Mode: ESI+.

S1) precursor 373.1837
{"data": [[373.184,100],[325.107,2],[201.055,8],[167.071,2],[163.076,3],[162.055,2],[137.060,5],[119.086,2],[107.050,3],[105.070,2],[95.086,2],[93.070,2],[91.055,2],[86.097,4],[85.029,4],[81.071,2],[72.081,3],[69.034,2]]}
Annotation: Fragments with one fitting formula: 119.086 C9H11+, 107.050 C7H7O+, 105.070 C8H9+, 95.086 C7H11+, 93.070 C7H9+, 91.055 C7H7+, 86.097 C5H12N+, 85.029 C4H5O2+, 81.071 C6H9+, 72.081 C4H10N+, 69.034 C4H5O+. Often a marker: 91.055 (benzyl or tropylium), 86.097 (leucine or isoleucine immonium); isomers are possible. Energy setting: 27.5.

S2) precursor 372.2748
{"data": [[310.309,25],[308.805,22],[277.181,100,"C17H25O3+ (loss of C3H13NO2)"],[146.949,19],[137.060,36,"C8H9O2+"],[133.015,22],[105.070,22,"C8H9+"],[87.044,26,"C4H7O2+"],[81.071,23,"C6H9+"],[77.082,20],[60.996,21]]}
Annotation: Ion formula probably C20H38NO5+. Energy setting: 27.5.

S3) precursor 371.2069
{"data": [[353.139,11],[339.124,14],[300.100,8],[285.076,8],[277.087,8],[261.091,8],[217.086,16],[209.154,28,"C13H21O2+ (loss of C6H10O5)"],[191.144,8,"C13H19O+ (loss of C6H12O6)"],[187.075,8],[167.071,23,"C9H11O3+"],[153.091,34,"C9H13O2+"],[137.060,22,"C8H9O2+"],[133.101,8,"C10H13+"],[99.045,21,"C5H7O2+"],[95.050,100,"C6H7O+"],[85.029,10,"C4H5O2+"],[81.071,11,"C6H9+"]]}
Annotation: Likely formula C19H30O7 ([M+H]+, ion C19H31O7+). Energy setting: 27.5.

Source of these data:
Study organism: Euonymus alatus
Mass spectrometer: Q Exactive
Dataset: Reference metabolome of Euonymus alatus, several tissues, redundant spectra removed
